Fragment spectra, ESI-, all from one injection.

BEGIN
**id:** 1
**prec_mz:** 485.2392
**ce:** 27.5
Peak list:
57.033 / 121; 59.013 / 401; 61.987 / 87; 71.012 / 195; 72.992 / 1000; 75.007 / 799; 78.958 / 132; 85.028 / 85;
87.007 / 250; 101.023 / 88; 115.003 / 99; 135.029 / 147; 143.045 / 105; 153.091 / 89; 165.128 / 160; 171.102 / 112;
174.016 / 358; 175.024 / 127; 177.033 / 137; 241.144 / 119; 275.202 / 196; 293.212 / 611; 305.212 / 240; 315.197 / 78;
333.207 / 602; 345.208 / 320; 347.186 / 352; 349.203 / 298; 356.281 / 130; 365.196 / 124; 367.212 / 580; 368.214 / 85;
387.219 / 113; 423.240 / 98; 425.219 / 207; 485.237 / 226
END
Assigned ions: 425.219 C22H33O8-, 349.203 C20H29O5-, 347.186 C20H27O5-, 345.208 C21H29O4-, 333.207 C20H29O4-, 293.212 C18H29O3-. Ion formula C24H37O10-; adduct and structure open.

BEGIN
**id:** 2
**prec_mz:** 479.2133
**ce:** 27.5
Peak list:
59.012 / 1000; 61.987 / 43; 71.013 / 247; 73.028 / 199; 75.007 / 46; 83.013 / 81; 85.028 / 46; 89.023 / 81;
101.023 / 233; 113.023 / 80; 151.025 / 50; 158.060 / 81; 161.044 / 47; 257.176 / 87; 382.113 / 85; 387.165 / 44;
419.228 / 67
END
Tentative composition C21H35O12-. This spectrum alone may not be enough to confirm it.

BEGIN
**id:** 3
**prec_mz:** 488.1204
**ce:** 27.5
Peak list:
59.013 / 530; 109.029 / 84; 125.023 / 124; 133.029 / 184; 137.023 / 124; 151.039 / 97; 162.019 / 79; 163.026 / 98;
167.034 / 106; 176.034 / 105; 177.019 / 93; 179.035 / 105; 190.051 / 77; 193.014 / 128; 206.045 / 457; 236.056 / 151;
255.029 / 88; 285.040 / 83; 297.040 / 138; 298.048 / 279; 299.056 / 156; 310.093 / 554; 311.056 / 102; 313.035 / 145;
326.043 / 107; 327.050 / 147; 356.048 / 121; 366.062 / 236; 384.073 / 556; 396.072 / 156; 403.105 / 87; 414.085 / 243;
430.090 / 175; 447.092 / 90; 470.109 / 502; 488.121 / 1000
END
Unassigned.

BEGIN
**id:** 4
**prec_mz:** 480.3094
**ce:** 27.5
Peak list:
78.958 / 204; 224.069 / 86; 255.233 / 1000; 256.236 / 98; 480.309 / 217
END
Peaks explained: 255.233 C16H31O2-, 224.069 C7H15NO5P-. Likely formula C23H48NO7P ([M-H]-, ion C23H47NO7P-). Class: Glycerophospholipids.
Chance of each structure for C23H48NO7P [M-H]-: CCCCCCCCCCCCCCCC(=O)OCC(O)COP(=O)(O)OCCN(C)C 30%; something else 70%

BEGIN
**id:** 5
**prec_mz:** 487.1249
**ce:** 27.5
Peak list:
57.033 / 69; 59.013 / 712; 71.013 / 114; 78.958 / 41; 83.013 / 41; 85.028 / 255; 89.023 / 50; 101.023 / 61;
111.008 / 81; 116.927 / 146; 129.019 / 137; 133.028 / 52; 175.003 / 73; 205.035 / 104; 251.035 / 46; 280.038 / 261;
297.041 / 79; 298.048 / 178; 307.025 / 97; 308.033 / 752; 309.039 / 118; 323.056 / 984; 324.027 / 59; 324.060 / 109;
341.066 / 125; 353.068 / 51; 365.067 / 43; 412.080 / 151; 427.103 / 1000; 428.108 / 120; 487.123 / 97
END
Assigned ions: 427.103 C22H19O9-, 353.068 C19H13O7-, 323.056 C18H11O6-, 297.041 C16H9O6-. Tentative composition C24H23O11-.

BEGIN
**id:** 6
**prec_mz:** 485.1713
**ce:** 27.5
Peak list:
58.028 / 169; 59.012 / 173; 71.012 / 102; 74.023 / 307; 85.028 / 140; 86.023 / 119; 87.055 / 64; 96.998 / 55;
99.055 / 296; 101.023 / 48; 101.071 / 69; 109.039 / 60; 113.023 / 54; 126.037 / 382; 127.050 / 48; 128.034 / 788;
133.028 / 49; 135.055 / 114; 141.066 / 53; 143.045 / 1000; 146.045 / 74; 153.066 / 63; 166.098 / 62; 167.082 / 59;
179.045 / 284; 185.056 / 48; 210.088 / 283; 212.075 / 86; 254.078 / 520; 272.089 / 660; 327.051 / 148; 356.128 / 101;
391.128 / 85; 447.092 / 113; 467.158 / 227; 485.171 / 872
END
No annotation.

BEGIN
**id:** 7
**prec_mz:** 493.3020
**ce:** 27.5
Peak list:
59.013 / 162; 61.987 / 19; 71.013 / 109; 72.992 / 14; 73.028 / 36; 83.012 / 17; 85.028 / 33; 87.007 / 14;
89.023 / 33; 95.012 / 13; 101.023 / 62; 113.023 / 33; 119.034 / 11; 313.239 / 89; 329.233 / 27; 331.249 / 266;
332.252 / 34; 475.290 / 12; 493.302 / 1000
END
Tentative formulas, best first: C25H41N4O6- 0.24. Mass differences fit C6H12O6 to 313.239.

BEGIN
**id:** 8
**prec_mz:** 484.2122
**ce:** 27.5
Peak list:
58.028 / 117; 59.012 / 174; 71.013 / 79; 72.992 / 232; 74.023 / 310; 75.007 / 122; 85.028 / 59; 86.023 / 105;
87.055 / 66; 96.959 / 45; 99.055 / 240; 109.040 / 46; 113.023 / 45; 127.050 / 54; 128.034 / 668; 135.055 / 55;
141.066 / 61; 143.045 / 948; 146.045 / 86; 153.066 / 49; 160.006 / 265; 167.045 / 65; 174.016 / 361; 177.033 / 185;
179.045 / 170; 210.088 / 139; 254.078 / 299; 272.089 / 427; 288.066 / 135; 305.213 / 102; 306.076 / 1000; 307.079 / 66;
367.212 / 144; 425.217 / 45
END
Likely formula C22H35N3O7S ([M-H]-, ion C22H34N3O7S-).

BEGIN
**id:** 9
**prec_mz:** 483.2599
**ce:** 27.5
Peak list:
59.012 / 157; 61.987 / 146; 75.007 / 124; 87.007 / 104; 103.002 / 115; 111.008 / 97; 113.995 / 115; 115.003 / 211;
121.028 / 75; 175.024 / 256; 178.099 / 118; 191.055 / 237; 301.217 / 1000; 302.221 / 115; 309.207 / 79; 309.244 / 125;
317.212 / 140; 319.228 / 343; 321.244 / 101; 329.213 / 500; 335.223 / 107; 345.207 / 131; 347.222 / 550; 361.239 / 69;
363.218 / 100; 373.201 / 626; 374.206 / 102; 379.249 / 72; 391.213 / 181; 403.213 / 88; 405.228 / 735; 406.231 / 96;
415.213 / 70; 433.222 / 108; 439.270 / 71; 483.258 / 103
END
Main product ions: 391.213 C22H31O6-, 329.213 C21H29O3-, 319.228 C20H31O3-, 317.212 C20H29O3-, 301.217 C20H29O2-, 175.024 C6H7O6-. Tentative composition C25H39O9-.

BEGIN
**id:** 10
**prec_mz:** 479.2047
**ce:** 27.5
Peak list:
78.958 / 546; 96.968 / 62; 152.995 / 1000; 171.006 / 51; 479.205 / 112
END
Likely formula C21H37O10P ([M-H]-, ion C21H36O10P-).

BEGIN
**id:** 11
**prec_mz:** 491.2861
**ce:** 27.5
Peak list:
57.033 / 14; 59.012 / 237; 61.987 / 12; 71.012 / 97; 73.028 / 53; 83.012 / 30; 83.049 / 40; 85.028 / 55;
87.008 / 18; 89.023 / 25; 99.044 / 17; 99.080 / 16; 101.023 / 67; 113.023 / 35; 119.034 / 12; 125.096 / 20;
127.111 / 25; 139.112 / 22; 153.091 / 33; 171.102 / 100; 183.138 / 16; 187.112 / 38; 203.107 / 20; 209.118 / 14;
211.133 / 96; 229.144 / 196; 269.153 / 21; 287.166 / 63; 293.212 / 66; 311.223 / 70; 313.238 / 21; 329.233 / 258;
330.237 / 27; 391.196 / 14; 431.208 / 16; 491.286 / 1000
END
Tentative formulas, best first: C25H39N4O6- 0.11. Mass differences fit C6H12O6 to 311.223.

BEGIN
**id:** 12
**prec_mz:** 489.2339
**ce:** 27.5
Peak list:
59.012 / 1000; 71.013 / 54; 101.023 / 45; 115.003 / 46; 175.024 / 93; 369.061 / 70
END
Tentative composition C23H37O11-. This spectrum alone may not be enough to confirm it.

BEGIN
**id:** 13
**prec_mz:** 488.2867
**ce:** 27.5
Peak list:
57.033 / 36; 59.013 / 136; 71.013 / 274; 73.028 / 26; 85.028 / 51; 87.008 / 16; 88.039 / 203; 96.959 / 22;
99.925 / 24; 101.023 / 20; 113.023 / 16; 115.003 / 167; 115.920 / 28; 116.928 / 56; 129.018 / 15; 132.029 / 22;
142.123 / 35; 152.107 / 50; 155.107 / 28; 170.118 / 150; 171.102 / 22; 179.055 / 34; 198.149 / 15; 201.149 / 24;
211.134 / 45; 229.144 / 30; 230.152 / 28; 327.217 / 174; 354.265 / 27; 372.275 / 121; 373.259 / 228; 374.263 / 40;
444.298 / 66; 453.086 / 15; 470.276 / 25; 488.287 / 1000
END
Fragments: 444.298 C23H42NO7-, 372.275 C20H38NO5-, 327.217 C18H31O5-, 229.144 C12H21O4-, 211.134 C12H19O3-, 155.107 C9H15O2-. Likely formula C24H43NO9 ([M-H]-, ion C24H42NO9-).

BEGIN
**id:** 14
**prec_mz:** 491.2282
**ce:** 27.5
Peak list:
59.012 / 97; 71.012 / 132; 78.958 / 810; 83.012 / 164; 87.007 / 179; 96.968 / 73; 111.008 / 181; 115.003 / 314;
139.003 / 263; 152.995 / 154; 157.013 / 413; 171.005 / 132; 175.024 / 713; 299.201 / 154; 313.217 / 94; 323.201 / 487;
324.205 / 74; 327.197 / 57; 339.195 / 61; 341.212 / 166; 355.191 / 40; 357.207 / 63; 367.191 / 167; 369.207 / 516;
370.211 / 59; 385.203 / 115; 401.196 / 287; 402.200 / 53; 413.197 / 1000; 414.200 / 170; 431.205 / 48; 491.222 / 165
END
Fragment formulas: 413.197 C24H29O6-, 385.203 C23H29O5-, 369.207 C23H29O4-, 357.207 C22H29O4-, 341.212 C22H29O3-, 323.201 C22H27O2-. Likely formula C26H36O9 ([M-H]-, ion C26H35O9-).

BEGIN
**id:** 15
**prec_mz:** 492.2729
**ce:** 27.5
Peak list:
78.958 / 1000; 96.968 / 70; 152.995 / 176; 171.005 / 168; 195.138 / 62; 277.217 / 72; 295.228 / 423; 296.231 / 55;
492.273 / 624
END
Assigned ions: 295.228 C18H31O3-, 277.217 C18H29O2-. Ion formula C23H43NO8P-; adduct and structure open.

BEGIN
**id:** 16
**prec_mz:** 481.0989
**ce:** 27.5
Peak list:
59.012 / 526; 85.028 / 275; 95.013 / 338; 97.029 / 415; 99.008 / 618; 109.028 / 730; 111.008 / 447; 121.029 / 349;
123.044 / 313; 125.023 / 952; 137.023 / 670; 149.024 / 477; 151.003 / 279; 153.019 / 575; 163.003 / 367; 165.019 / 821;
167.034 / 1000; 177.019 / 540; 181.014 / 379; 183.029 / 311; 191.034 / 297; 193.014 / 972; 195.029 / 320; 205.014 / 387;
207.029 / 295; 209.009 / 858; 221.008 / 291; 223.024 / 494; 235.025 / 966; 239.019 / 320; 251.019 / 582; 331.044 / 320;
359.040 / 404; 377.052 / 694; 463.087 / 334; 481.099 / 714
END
Assigned ions: 377.052 C17H13O10-, 251.019 C11H7O7-, 239.019 C10H7O7-, 235.025 C11H7O6-, 209.009 C9H5O6-, 149.024 C8H5O3-. Tentative composition C21H21O13-.

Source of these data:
Organism listed for the study: Passiflora edulis
Instrument: Q Exactive
Dataset: Reference metabolome of Passiflora edulis, several tissues, redundant spectra removed
